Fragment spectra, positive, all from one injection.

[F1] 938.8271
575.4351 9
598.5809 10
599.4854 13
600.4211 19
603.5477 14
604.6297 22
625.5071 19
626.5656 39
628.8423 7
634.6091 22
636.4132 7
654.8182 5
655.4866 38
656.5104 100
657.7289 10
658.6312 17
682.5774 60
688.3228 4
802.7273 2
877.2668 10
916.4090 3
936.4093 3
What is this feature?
Best ion formula, uncertain: C61H109O6+. What was isolated is the M+1 isotope of that ion. Retention time: 29.0 min.

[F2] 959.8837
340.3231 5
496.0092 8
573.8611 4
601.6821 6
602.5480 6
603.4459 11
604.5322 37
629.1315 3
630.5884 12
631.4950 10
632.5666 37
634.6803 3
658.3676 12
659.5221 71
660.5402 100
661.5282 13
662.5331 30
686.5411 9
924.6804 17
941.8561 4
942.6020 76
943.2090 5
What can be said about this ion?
Best ion formula, uncertain: C61H116NO6+. What was isolated is the M+1 isotope of that ion. Retention time: 28.4 min.

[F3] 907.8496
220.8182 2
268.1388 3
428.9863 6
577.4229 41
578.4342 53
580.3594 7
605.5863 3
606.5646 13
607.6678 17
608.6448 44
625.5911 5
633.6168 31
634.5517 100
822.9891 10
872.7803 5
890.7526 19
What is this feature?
Best ion formula, uncertain: C57H112NO6+. Retention time: 28.7 min.

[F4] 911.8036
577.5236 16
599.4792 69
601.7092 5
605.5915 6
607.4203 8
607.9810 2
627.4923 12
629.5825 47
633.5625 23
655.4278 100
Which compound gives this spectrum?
Best ion formula, uncertain: C59H107O6+. This scan alone may not settle the call. Much of the strong signal is not assigned to this ion. Retention time: 28.9 min.

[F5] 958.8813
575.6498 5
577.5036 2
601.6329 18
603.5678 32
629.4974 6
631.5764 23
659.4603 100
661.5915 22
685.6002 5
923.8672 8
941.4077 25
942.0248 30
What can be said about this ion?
Best ion formula, uncertain: C61H116NO6+. This scan alone may not settle the call. Much of the strong signal is not assigned to this ion. Retention time: 28.3 min.

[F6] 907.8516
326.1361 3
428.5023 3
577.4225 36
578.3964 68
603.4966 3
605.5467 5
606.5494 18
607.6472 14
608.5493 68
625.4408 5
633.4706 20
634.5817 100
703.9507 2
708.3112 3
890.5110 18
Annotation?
Best ion formula, uncertain: C57H112NO6+. What was isolated is the M+1 isotope of that ion. Retention time: 28.7 min.

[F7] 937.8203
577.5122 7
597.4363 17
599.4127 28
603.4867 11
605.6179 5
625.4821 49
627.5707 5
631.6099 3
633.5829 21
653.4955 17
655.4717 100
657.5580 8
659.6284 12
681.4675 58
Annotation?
Best ion formula, uncertain: C61H109O6+. This scan alone may not settle the call. Much of the strong signal is not assigned to this ion. Retention time: 28.8 min.

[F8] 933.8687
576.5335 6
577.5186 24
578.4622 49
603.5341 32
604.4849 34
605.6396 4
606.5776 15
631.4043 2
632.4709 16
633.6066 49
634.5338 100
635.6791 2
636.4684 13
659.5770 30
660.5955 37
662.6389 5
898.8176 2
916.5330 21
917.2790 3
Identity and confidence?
Best ion formula, uncertain: C59H114NO6+. What was isolated is the M+1 isotope of that ion. Retention time: 28.5 min.

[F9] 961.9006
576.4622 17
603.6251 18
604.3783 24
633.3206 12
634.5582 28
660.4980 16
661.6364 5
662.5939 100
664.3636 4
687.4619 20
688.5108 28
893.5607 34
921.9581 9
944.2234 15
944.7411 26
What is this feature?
Best ion formula, uncertain: C61H118NO6+. What was isolated is the M+1 isotope of that ion. Retention time: 30.2 min.

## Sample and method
Sample origin: Mus musculus
MS platform: LTQ-FT Thermo Scientific
Method: TG positive mode LC-MS, LTQ ion trap
Genotype: wild type
Material: hepatocyte lipid droplets
Treatment: fed normal chow diet
Dataset: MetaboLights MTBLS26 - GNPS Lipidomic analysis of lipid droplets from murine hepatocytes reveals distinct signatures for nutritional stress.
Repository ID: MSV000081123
